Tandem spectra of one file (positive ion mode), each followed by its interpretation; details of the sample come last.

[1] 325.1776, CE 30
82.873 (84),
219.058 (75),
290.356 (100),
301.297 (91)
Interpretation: Composition C16H30KO4+; not identified further. This ion alone may not settle the call. Much of the strong signal is not assigned to this ion. Retention 45.5 min.

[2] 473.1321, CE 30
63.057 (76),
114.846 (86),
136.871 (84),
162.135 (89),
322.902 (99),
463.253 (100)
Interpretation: Composition C21H26KN2O8+; not identified further. This ion alone may not settle the call. Much of the strong signal is not assigned to this ion. Retention 45.6 min.

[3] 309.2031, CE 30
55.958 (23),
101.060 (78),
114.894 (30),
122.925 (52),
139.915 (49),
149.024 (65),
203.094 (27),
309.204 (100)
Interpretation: Best ion formula, uncertain: C16H30NaO4+. This ion alone may not settle the call. Retention 45.5 min.

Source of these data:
Organism listed for the study: Reticulitermes speratus
Instrument: Q Exactive
Sample: isolate: QF_MT548; tissue: Queen food; organism: Reticulitermes speratus
